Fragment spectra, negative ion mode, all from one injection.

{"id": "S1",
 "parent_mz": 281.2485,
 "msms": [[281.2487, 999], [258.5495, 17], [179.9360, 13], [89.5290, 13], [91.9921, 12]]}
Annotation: Tentative composition C18H33O2-. This scan alone may not settle the call. RT = 8.0 min CE 30.

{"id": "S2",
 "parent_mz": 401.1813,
 "msms": [[59.0138, 999, "C2H3O2-"], [260.0514, 156], [68.3054, 144]]}
Annotation: The ion is C19H29O9-. This scan alone may not settle the call. Confidence 0.96. The spectrum may be mixed. RT = 8.0 min CE 30.

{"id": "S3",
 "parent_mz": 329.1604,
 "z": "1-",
 "msms": [[59.0137, 999, "C2H3O2-"], [329.1620, 638, "C16H25O7- precursor"], [87.0090, 354, "C3H3O3-"], [158.5114, 236], [97.2043, 217]]}
Annotation: The ion is C16H25O7-. This scan alone may not settle the call. Confidence 0.94. The spectrum may be mixed. RT = 8.0 min CE 30.

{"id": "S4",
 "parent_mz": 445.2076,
 "msms": [[59.0138, 999, "C2H3O2-"], [56.2856, 182], [152.1638, 169], [357.2073, 164], [74.3625, 162]]}
Annotation: Tentative composition C21H33O10-. This scan alone may not settle the call. Confidence 0.88. The spectrum may be mixed. RT = 8.0 min CE 30.

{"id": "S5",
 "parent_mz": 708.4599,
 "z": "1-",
 "msms": [[301.2195, 999], [227.2025, 708, "C14H27O2-"], [174.1855, 207, "C10H24NO-"], [140.0116, 200, "C2H7NO4P-"]]}
Annotation: The ion is C39H67NO8P-. Likely class: Glycerophospholipids. Confidence 0.91. RT = 8.0 min CE 30.

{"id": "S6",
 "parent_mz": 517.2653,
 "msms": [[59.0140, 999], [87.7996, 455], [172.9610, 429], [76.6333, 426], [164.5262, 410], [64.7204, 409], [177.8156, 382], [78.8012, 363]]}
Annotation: Tentative composition C25H41O11-. This ion alone may not settle the call. Much of the strong signal is not assigned to this ion. The spectrum may be mixed. RT = 8.1 min CE 30.

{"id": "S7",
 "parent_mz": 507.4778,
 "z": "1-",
 "msms": [[507.4792, 999, "C33H63O3- precursor"], [59.0138, 105, "C2H3O2-"], [62.0308, 78], [87.0089, 76, "C3H3O3-"]]}
Annotation: Tentative composition C33H63O3-. This scan alone may not settle the call. Confidence 0.69. The spectrum may be mixed. RT = 8.0 min CE 30.

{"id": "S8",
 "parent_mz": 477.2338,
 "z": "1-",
 "msms": [[59.0139, 999, "C2H3O2-"], [57.0346, 417, "C3H5O-"], [113.0608, 402, "C6H9O2-"], [97.0663, 388, "C6H9O-"], [119.8656, 270], [372.7231, 261], [451.8063, 251], [245.9742, 250], [60.0663, 238]]}
Annotation: Tentative composition C22H37O11-. Confidence 0.68. The spectrum may be mixed. RT = 8.0 min CE 30.

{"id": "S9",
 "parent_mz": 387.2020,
 "msms": [[59.0138, 999, "C2H3O2-"], [387.1994, 247, "C19H31O8- precursor"], [142.7615, 214], [69.2994, 187], [121.6300, 186]]}
Annotation: The ion is C19H31O8-. This scan alone may not settle the call. Confidence 0.97. The spectrum may be mixed. RT = 8.0 min CE 30.

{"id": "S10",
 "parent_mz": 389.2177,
 "msms": [[59.0138, 999, "C2H3O2-"], [143.0725, 74], [67.7836, 73], [230.3353, 69], [137.0657, 64], [86.2911, 61], [131.6126, 56], [103.8052, 54]]}
Annotation: Tentative composition C19H33O8-. Confidence 0.88. The spectrum may be mixed. RT = 8.1 min CE 30.

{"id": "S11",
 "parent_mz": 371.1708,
 "msms": [[59.0139, 999, "C2H3O2-"], [87.0087, 383, "C3H3O3-"], [80.0316, 231], [70.0465, 227], [190.9740, 222]]}
Annotation: Tentative composition C18H27O8-. Confidence 0.83. The spectrum may be mixed. RT = 8.0 min CE 30.

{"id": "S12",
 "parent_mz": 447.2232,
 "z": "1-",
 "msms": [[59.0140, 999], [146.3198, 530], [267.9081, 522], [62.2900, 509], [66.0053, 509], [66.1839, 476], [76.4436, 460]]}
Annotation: Tentative composition C21H35O10-. This scan alone may not settle the call. Much of the strong signal is not assigned to this ion. RT = 8.0 min CE 30.

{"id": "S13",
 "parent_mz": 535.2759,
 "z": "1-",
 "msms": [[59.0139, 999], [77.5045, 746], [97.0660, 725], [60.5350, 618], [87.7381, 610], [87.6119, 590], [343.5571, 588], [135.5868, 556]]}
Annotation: Tentative composition C25H43O12-. This ion alone may not settle the call. Much of the strong signal is not assigned to this ion. RT = 8.1 min CE 30.

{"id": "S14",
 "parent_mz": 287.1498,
 "msms": [[59.0138, 999, "C2H3O2-"], [227.9738, 132], [203.9740, 118], [87.0088, 97, "C3H3O3-"], [185.9634, 56], [101.8716, 47], [261.0258, 41], [241.8134, 41]]}
Annotation: Tentative composition C14H23O6-. Confidence 0.57. The spectrum may be mixed. RT = 8.0 min CE 30.

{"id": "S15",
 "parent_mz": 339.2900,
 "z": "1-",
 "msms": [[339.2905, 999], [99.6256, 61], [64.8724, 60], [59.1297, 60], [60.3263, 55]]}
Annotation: Tentative composition C21H39O3-. This scan alone may not settle the call. The spectrum may be mixed. RT = 8.1 min CE 30.

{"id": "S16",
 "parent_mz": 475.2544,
 "msms": [[59.0138, 999, "C2H3O2-"], [113.0608, 431, "C6H9O2-"], [99.0452, 368, "C5H7O2-"], [100.9381, 292]]}
Annotation: The ion is C23H39O10-. This scan alone may not settle the call. Confidence 0.92. The spectrum may be mixed. RT = 8.0 min CE 30.

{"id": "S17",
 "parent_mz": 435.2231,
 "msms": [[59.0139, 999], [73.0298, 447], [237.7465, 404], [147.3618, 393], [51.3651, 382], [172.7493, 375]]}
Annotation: The ion is C20H35O10-. Much of the strong signal is not assigned to this ion. RT = 8.1 min CE 30.

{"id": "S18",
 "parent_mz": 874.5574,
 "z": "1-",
 "msms": [[303.2330, 999, "C20H31O2-"], [289.2180, 801, "C19H29O2-"], [301.2174, 317, "C20H29O2-"], [800.5176, 256], [291.2342, 185], [701.0104, 140], [257.8056, 133], [245.8646, 123]]}
Annotation: Tentatively the lipid PC 40:8 (C48H80NO8P, [M+HCOO]-). Confidence 0.52. RT = 8.0 min CE 30.

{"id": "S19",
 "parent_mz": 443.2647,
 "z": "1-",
 "msms": [[59.0139, 999, "C2H3O2-"], [113.0615, 447, "C6H9O2-"], [359.1565, 279], [182.7696, 266], [56.5144, 248]]}
Annotation: Tentative composition C23H39O8-. This scan alone may not settle the call. Confidence 0.83. The spectrum may be mixed. RT = 8.0 min CE 30.

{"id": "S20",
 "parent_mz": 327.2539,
 "msms": [[327.2546, 999, "C19H35O4- precursor"], [59.0137, 419, "C2H3O2-"], [57.0348, 281, "C3H5O-"], [81.5712, 224], [63.6823, 183]]}
Annotation: The ion is C19H35O4-. Confidence 0.98. The spectrum may be mixed. RT = 8.0 min CE 30.

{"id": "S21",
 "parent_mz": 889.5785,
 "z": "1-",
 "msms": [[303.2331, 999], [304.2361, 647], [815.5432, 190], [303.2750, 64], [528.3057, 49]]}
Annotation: Tentative composition C50H83NO10P-. What was isolated is the M+1 isotope of that ion. Confidence 0.66. RT = 8.0 min CE 30.

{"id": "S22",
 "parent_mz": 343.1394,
 "msms": [[59.0137, 999, "C2H3O2-"], [74.4324, 199], [55.8753, 195]]}
Annotation: The ion is C16H23O8-. This scan alone may not settle the call. Confidence 0.95. The spectrum may be mixed. RT = 8.0 min CE 30.

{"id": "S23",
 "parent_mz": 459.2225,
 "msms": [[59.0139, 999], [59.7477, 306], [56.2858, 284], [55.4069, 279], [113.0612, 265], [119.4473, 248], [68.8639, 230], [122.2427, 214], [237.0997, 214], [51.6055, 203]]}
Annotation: Tentative composition C22H35O10-. This scan alone may not settle the call. Much of the strong signal is not assigned to this ion. The spectrum may be mixed. RT = 8.0 min CE 30.

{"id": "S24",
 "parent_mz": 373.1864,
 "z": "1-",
 "msms": [[59.0138, 999, "C2H3O2-"], [87.0086, 404, "C3H3O3-"], [113.0602, 232, "C6H9O2-"], [128.8145, 209]]}
Annotation: The ion is C18H29O8-. Confidence 0.98. RT = 8.0 min CE 30.

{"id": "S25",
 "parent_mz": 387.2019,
 "msms": [[59.0138, 999, "C2H3O2-"], [387.2030, 501, "C19H31O8- precursor"], [209.7994, 192], [91.2304, 185], [84.7222, 180], [78.7289, 177], [224.3249, 169]]}
Annotation: The ion is C19H31O8-. This scan alone may not settle the call. Confidence 0.97. The spectrum may be mixed. RT = 8.1 min CE 30.

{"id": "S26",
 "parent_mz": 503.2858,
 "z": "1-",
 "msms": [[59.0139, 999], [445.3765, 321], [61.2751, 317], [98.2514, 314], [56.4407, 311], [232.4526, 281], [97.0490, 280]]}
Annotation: Tentative composition C25H43O10-. This ion alone may not settle the call. Much of the strong signal is not assigned to this ion. The spectrum may be mixed. RT = 8.0 min CE 30.

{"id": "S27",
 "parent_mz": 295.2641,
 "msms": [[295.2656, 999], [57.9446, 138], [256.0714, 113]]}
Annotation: Tentative composition C19H35O2-. This ion alone may not settle the call. The spectrum may be mixed. RT = 8.1 min CE 30.

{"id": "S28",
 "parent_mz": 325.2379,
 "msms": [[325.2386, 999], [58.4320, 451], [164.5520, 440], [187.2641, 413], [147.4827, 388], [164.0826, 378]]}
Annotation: Tentative composition C19H33O4-. This scan alone may not settle the call. Much of the strong signal is not assigned to this ion. The spectrum may be mixed. RT = 8.1 min CE 30.

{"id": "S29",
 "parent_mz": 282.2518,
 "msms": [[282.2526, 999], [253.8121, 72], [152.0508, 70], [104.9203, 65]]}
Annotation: Tentative composition C18H33O2-. What was isolated is the M+1 isotope of that ion. RT = 8.0 min CE 30.

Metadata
Organism: Caenorhabditis elegans
Acquired on: Thermo Orbitrap ID-X Tribrid
Sample metadata: material: whole worms (day 1 adults); genotype: osm-8(dr170) ptr-23(dr180) double mutant; time: day 1 adult; medium: NGM plates with OP50, 51 mM NaCl; method: negative mode lipidomics, C18; sample source: C.Elegans tissue
Project: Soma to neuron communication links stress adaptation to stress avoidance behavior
